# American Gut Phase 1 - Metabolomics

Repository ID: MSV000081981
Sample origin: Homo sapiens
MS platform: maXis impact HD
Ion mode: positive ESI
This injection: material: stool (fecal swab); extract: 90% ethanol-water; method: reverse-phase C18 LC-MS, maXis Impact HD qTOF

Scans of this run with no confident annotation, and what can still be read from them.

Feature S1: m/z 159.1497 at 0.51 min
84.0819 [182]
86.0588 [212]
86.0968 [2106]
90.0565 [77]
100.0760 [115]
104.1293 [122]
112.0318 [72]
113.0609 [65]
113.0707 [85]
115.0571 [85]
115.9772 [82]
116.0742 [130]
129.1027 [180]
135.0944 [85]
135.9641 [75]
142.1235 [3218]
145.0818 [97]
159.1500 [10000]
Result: C8H19N2O+; most likely C8H18N2O as [M+H]+. No structure assigned. This scan alone may not settle the call. (p = 0.83).
Annotated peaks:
m/z 84.0819 C5H10N+ (loss of C3H9NO)
m/z 86.0968 C5H12N+ (loss of C3H7NO)
m/z 129.1027 C6H13N2O+ (loss of C2H6)
m/z 142.1235 C8H16NO+ (loss of NH3)
m/z 159.1500 precursor

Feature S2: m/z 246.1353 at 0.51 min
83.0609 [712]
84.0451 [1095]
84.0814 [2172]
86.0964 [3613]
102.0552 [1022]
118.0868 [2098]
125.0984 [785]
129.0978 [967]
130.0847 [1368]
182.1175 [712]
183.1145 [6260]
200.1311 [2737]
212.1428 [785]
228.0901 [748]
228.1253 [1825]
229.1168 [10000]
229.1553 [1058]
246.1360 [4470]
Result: Neutral losses: H2O to 228.1253, CH2O2 to 200.1311, C6H10O5 to 84.0814. Fragments with one fitting formula: 118.0868 C5H12NO2+, 102.0552 C4H8NO2+, 86.0964 C5H12N+, 84.0814 C5H10N+, 84.0451 C4H6NO+, 83.0609 C4H7N2+.

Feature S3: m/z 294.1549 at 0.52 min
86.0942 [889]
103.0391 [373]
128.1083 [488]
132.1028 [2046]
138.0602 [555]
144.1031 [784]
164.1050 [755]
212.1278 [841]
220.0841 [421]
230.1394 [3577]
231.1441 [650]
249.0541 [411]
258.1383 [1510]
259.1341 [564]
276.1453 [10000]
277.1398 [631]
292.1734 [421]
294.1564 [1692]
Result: C12H24NO7+; most likely C12H23NO7 as [M+H]+. No structure assigned. (p = 0.90).
Annotated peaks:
m/z 132.1028 C6H14NO2+ (loss of C6H10O5)
m/z 144.1031 C7H14NO2+ (loss of C5H10O5)
m/z 212.1278 C11H18NO3+ (loss of CH6O4)
m/z 230.1394 C11H20NO4+ (loss of CH2O2 + H2O)
m/z 276.1453 C12H22NO6+ (loss of H2O)
m/z 294.1564 precursor

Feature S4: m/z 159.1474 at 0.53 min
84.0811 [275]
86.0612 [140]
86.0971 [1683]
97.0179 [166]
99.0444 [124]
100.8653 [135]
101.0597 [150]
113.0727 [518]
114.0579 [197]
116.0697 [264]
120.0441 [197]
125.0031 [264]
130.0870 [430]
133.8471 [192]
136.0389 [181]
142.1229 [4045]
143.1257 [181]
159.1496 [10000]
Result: Not annotated.

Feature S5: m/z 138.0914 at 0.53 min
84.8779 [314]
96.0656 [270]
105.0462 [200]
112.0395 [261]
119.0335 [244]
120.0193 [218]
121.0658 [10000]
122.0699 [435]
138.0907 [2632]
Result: Composition C8H12NO+; not identified further. This scan alone may not settle the call. (p = 0.97).
Annotated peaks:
m/z 121.0658 C8H9O+ (loss of NH3)
m/z 138.0907 precursor

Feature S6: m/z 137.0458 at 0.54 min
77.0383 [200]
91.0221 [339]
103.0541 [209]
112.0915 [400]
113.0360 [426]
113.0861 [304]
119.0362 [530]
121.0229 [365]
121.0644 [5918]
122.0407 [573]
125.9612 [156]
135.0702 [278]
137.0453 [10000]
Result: Best ion formula, uncertain: C5H5N4O+.

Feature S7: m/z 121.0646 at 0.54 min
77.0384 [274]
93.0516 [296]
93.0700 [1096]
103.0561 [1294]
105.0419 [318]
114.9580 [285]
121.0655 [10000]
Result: Composition C8H9O+; not identified further. This scan alone may not settle the call.

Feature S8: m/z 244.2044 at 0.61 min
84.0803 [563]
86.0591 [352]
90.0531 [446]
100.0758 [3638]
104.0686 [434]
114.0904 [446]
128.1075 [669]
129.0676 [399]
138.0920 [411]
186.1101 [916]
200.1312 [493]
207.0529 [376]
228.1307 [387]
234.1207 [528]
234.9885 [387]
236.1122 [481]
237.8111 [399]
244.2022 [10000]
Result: Fragments with one fitting formula: 128.1075 C7H14NO+, 84.0803 C5H10N+.
